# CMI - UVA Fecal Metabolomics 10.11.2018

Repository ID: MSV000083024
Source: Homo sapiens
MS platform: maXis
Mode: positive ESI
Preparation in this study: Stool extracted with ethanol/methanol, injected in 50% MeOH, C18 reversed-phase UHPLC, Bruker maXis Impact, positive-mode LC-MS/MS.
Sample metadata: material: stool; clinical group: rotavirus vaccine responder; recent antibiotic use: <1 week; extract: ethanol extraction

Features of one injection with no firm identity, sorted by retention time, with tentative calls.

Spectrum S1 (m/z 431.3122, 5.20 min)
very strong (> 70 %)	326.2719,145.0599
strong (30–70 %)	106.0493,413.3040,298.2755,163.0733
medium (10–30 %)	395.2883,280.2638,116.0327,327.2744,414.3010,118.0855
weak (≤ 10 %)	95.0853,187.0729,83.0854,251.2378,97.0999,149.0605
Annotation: Ion formula probably C22H43N2O6+. A better scan would help confirm this.

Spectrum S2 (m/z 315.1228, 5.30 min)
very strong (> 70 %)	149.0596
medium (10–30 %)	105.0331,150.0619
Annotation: [M+H]+ of C18H18O5, probably Diethylene glycol dibenzoate, O=C(OCCOCCOC(=O)c1ccccc1)c1ccccc1. A better scan would help confirm this.
Possible structures for C18H18O5 [M+H]+ (probability): Diethylene glycol dibenzoate, O=C(OCCOCCOC(=O)c1ccccc1)c1ccccc1: 87%; something else: 13%
Fragment ions: 105.0331 C7H5O+ benzoyl; 149.0596 C9H9O2+ (*CCOC(=O)c1ccccc1)

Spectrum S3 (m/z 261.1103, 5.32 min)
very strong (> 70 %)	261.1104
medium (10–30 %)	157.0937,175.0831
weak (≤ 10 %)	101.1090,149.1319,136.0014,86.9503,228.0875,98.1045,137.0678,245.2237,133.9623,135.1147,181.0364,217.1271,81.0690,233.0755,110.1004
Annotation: Ion formula probably C13H18NaO4+. A better scan would help confirm this.

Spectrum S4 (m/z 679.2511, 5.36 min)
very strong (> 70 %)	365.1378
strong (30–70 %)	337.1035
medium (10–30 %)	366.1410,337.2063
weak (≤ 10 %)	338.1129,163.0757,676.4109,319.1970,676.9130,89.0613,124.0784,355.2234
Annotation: Formula candidates: C27H43N4O14S+ (score 0.11, explains 76%); C36H43N2O7S2+ (score 0.08, explains 76%). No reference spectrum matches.

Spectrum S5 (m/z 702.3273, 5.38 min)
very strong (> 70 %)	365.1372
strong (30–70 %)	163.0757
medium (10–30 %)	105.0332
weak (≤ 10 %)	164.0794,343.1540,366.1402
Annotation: Tentatively Di(propylene glycol) dibenzoate, CC(COCC(C)OC(=O)c1ccccc1)OC(=O)c1ccccc1 or a related isomer (C20H22O5, [2M+NH4]+). Another ion of the same compound would help confirm this.
Fragment ions: 105.0332 C7H5O+; 163.0757 C10H11O2+; 343.1540 C20H23O5+; 365.1372 C22H21O5+

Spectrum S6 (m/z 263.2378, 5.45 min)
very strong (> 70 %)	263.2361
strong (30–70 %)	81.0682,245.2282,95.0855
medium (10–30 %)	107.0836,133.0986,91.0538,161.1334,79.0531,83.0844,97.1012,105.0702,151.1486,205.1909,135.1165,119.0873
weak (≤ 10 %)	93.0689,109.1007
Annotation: Composition C18H31O+; not identified further. A better scan would help confirm this.

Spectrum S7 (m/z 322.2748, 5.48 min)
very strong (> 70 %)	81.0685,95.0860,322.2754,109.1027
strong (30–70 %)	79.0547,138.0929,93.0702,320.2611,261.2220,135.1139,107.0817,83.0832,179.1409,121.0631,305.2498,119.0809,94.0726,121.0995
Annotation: Composition C20H36NO2+; not identified further.

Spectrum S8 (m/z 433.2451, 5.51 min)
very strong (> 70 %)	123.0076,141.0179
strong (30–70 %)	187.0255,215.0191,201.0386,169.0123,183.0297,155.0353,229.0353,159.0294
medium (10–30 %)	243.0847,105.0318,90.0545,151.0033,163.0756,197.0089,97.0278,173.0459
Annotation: Low-mass fragments fit 90.0545 C3H8NO2+. Formula candidates: C22H33N4O5+ (score 0.11, explains 86%). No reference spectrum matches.

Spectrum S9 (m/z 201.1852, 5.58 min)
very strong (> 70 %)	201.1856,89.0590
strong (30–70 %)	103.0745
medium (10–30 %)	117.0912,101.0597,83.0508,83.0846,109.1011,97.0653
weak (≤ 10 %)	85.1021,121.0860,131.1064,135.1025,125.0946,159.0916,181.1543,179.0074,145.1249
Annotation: Likely formula C12H24O2 ([M+H]+, ion C12H25O2+). Class: Fatty Acyls. A better scan would help confirm this.
Fragment ions: 85.1021 C6H13+; 97.0653 C6H9O+; 101.0597 C5H9O2+; 103.0745 C5H11O2+ (C7H14 lost); 109.1011 C8H13+ (C4H12O2 lost); 117.0912 C6H13O2+ (C6H12 lost); 131.1064 C7H15O2+ (C5H10 lost); 201.1856 C12H25O2+ precursor

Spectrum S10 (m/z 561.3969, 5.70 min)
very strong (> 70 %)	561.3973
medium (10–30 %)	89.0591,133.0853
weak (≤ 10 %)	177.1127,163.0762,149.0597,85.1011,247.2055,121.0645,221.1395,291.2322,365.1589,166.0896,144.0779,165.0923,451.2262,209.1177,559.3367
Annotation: Tentatively Octaethylene glycol monododecyl ether, CCCCCCCCCCCCOCCOCCOCCOCCOCCOCCOCCOCCO or a related isomer (C28H58O9, [M+Na]+). A better scan would help confirm this.
Possible structures for C28H58O9 [M+Na]+ (probability): Octaethylene glycol monododecyl ether, CCCCCCCCCCCCOCCOCCOCCOCCOCCOCCOCCOCCO: 59%; something else: 41%
Fragment ions: 85.1011 C6H13+; 89.0591 C4H9O2+; 121.0645 C8H9O+; 133.0853 C6H13O3+; 149.0597 C9H9O2+; 163.0762 C10H11O2+; 177.1127 C8H17O4+; 209.1177 C12H17O3+; 221.1395 C10H21O5+; 247.2055 C17H27O+; 291.2322 C19H31O2+; 561.3973 C28H58NaO9+ precursor

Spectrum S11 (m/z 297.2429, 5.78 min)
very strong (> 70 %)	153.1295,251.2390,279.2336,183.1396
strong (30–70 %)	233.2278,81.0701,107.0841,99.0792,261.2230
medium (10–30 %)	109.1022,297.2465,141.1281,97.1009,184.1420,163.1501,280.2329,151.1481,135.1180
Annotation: Likely formula C18H32O3 ([M+H]+, ion C18H33O3+).

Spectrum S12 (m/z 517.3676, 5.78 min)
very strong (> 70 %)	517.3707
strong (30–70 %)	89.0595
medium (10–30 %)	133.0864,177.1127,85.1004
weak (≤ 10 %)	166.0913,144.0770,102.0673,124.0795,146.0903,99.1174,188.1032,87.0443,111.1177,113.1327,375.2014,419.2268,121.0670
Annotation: Low-mass fragments fit 144.0770 C5H10N3O2+, 133.0864 C6H13O3+, 113.1327 C8H17+, 99.1174 C7H15+, 89.0595 C4H9O2+, 87.0443 C4H7O2+. No formula scored well. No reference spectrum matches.

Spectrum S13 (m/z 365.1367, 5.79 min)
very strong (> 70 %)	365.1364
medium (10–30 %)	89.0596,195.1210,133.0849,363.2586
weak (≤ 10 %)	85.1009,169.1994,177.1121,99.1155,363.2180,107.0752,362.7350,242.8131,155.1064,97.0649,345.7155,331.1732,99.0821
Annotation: Composition C20H22NaO5+; not identified further. Another ion of the same compound would help confirm this.

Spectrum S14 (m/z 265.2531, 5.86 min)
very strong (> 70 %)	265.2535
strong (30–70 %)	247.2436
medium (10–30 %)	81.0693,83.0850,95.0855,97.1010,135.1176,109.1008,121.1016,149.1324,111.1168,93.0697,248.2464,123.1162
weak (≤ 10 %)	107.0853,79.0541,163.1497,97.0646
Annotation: Composition C18H33O+; not identified further. Class: Fatty Acyls.
Fragment ions: 79.0541 C6H7+; 81.0693 C6H9+; 83.0850 C6H11+; 93.0697 C7H9+; 95.0855 C7H11+; 97.0646 C6H9O+; 97.1010 C7H13+; 107.0853 C8H11+; 109.1008 C8H13+; 111.1168 C8H15+; 121.1016 C9H13+; 123.1162 C9H15+; 135.1176 C10H15+; 149.1324 C11H17+; 265.2535 C18H33O+ precursor

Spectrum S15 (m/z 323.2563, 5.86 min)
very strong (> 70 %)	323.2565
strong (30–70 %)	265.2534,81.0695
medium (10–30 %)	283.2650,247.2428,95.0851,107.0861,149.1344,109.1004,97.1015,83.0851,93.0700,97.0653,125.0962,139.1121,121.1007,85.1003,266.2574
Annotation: Ion formula probably C18H36NaO3+.
Fragment ions: 81.0695 C6H9+; 83.0851 C6H11+; 85.1003 C6H13+; 93.0700 C7H9+; 95.0851 C7H11+; 97.0653 C6H9O+; 97.1015 C7H13+; 107.0861 C8H11+; 109.1004 C8H13+; 121.1007 C9H13+; 125.0962 C8H13O+; 139.1121 C9H15O+; 247.2428 C18H31+ (H5NaO3 lost); 265.2534 C18H33O+ (H3NaO2 lost); 323.2565 C18H36NaO3+ precursor

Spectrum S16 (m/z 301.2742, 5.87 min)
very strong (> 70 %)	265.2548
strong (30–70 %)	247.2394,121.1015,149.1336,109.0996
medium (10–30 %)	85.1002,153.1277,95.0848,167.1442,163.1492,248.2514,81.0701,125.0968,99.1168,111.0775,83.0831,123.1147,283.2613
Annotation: Composition C18H37O3+; not identified further.

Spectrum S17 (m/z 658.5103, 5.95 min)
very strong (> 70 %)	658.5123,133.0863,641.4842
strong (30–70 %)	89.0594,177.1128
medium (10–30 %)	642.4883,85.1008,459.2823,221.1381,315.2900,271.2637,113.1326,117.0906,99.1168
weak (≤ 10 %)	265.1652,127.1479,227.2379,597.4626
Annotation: Tentatively C13-Alcohol-10-ethoxylate, CCCCCCCCCCCCCOCCOCCOCCOCCOCCOCCOCCOCCOCCOCCO or a related isomer (C33H68O11, [M+NH4]+). Class: Organooxygen compounds.
Possible structures for C33H68O11 [M+NH4]+ (probability): C13-Alcohol-10-ethoxylate, CCCCCCCCCCCCCOCCOCCOCCOCCOCCOCCOCCOCCOCCOCCO: 40%; CC(C)CCCCCCCCCCOCCOCCOCCOCCOCCOCCOCCOCCOCCOCCO: 7%; something else: 53%
Fragment ions: 85.1008 C6H13+; 89.0594 C4H9O2+; 99.1168 C7H15+; 113.1326 C8H17+; 117.0906 C6H13O2+; 127.1479 C9H19+; 133.0863 C6H13O3+; 177.1128 C8H17O4+; 221.1381 C10H21O5+; 227.2379 C15H31O+; 265.1652 C12H25O6+; 271.2637 C17H35O2+; 315.2900 C19H39O3+; 459.2823 C20H43O11+; 641.4842 C33H69O11+ (NH3 lost); 658.5123 C33H72NO11+ precursor

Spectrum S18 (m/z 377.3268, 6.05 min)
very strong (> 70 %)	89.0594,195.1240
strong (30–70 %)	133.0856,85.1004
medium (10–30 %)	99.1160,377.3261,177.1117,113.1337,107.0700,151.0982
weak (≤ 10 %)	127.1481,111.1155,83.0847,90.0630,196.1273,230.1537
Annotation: Low-mass fragments fit 127.1481 C9H19+, 107.0700 C4H11O3+, 89.0594 C4H9O2+. No formula scored well. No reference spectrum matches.

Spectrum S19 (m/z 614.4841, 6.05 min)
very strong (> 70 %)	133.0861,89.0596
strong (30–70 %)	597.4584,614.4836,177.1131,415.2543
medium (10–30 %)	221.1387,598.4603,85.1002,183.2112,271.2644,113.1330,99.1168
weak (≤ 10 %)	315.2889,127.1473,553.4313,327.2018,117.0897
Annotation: Tentatively CCCCCCCCCCCCCOCCOCCOCCOCCOCCOCCOCCOCCOCCO or a related isomer (C31H64O10, [M+NH4]+). Class: Organooxygen compounds.
Possible structures for C31H64O10 [M+NH4]+ (probability): CCCCCCCCCCCCCOCCOCCOCCOCCOCCOCCOCCOCCOCCO: 37%; CC(C)CCCCCCCCCCOCCOCCOCCOCCOCCOCCOCCOCCOCCO: 6%; CCCCCCCCCCC(C)COCCOCCOCCOCCOCCOCCOCCOCCOCCO: 4%; something else: 53%
Fragment ions: 89.0596 C4H9O2+; 99.1168 C7H15+; 113.1330 C8H17+; 127.1473 C9H19+; 133.0861 C6H13O3+; 177.1131 C8H17O4+; 183.2112 C13H27+; 221.1387 C10H21O5+; 271.2644 C17H35O2+; 315.2889 C19H39O3+; 327.2018 C14H31O8+; 415.2543 C18H39O10+; 553.4313 C29H61O9+ (C2H7NO lost); 597.4584 C31H65O10+ (NH3 lost); 614.4836 C31H68NO10+ precursor

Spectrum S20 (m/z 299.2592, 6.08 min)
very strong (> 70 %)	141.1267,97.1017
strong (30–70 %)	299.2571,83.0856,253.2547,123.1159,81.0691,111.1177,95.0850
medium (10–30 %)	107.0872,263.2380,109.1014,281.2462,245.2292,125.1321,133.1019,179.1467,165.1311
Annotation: Composition C18H35O3+; not identified further. A better scan would help confirm this.
Fragment ions: 81.0691 C6H9+; 83.0856 C6H11+; 95.0850 C7H11+; 97.1017 C7H13+; 109.1014 C8H13+; 111.1177 C8H15+; 123.1159 C9H15+; 125.1321 C9H17+; 133.1019 C10H13+; 141.1267 C9H17O+; 263.2380 C18H31O+ (2 H2O lost); 299.2571 C18H35O3+ precursor

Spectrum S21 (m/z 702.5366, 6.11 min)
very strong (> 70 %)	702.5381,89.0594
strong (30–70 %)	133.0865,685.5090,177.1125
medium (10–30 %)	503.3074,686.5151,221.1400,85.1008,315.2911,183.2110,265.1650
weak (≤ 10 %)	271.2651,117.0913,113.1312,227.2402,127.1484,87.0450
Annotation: Tentatively CCCCCCCCCCCCCOCCOCCOCCOCCOCCOCCOCCOCCOCCOCCOCCO or a related isomer (C35H72O12, [M+NH4]+). Class: Organooxygen compounds.
Possible structures for C35H72O12 [M+NH4]+ (probability): CCCCCCCCCCCCCOCCOCCOCCOCCOCCOCCOCCOCCOCCOCCOCCO: 41%; CC(C)CCCCCCCCCCOCCOCCOCCOCCOCCOCCOCCOCCOCCOCCOCCO: 7%; something else: 52%
Fragment ions: 85.1008 C6H13+; 87.0450 C4H7O2+; 89.0594 C4H9O2+; 117.0913 C6H13O2+; 127.1484 C9H19+; 133.0865 C6H13O3+; 177.1125 C8H17O4+; 183.2110 C13H27+; 265.1650 C12H25O6+; 315.2911 C19H39O3+; 503.3074 C22H47O12+; 685.5090 C35H73O12+ (NH3 lost); 702.5381 C35H76NO12+ precursor

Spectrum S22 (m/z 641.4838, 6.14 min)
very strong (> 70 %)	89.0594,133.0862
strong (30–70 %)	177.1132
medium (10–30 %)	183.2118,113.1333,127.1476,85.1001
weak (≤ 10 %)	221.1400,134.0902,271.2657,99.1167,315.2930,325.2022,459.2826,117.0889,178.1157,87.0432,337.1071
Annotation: Tentatively C13-Alcohol-10-ethoxylate, CCCCCCCCCCCCCOCCOCCOCCOCCOCCOCCOCCOCCOCCOCCO or a related isomer (C33H68O11, [M+H]+). Class: Organooxygen compounds.
Possible structures for C33H68O11 [M+H]+ (probability): C13-Alcohol-10-ethoxylate, CCCCCCCCCCCCCOCCOCCOCCOCCOCCOCCOCCOCCOCCOCCO: 34%; CC(C)CCCCCCCCCCOCCOCCOCCOCCOCCOCCOCCOCCOCCOCCO: 3%; something else: 63%
Fragment ions: 87.0432 C4H7O2+; 89.0594 C4H9O2+; 99.1167 C7H15+; 113.1333 C8H17+; 127.1476 C9H19+; 133.0862 C6H13O3+; 177.1132 C8H17O4+; 183.2118 C13H27+; 325.2022 C18H29O5+; 459.2826 C20H43O11+

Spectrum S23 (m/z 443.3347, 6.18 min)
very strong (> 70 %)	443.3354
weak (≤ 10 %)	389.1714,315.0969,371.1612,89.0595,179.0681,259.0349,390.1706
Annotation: Ion formula probably C23H48NaO6+. Another ion of the same compound would help confirm this.

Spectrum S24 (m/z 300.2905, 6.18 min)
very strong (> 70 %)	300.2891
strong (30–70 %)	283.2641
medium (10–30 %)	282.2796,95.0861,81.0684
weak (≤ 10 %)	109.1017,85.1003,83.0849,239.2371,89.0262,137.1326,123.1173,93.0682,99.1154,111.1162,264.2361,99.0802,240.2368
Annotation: Likely Palmitoylethanolamide, CCCCCCCCCCCCCCCC(=O)NCCO or a close isomer (C18H37NO2, [M+H]+). Class: Organonitrogen compounds.
Possible structures for C18H37NO2 [M+H]+ (probability): Palmitoylethanolamide, CCCCCCCCCCCCCCCC(=O)NCCO: 71%; 2-aminoethyl hexadecanoate, CCCCCCCCCCCCCCCC(=O)OCCN: 4%; something else: 25%
Fragment ions: 83.0849 C6H11+; 85.1003 C6H13+; 95.0861 C7H11+; 99.0802 C6H11O+; 109.1017 C8H13+; 111.1162 C8H15+; 123.1173 C9H15+; 137.1326 C10H17+; 239.2371 C16H31O+ (C2H7NO lost); 282.2796 C18H36NO+ (H2O lost); 283.2641 C18H35O2+ (NH3 lost); 300.2891 C18H38NO2+ precursor

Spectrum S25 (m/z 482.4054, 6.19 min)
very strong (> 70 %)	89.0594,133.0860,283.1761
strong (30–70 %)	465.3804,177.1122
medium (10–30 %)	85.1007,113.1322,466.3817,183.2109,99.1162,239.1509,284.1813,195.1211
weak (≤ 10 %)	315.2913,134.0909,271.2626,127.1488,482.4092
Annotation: Likely formula C25H52O7 ([M+NH4]+, ion C25H56NO7+). Class: Organooxygen compounds.
Possible structures for C25H52O7 [M+NH4]+ (probability): CCCCCCCCCCCCCOCCOCCOCCOCCOCCOCCO: 33%; CC(C)CCCCCCCCCCOCCOCCOCCOCCOCCOCCO: 15%; something else: 52%
Fragment ions: 85.1007 C6H13+; 99.1162 C7H15+; 113.1322 C8H17+; 127.1488 C9H19+; 183.2109 C13H27+; 283.1761 C12H27O7+; 465.3804 C25H53O7+ (NH3 lost); 482.4092 C25H56NO7+ precursor
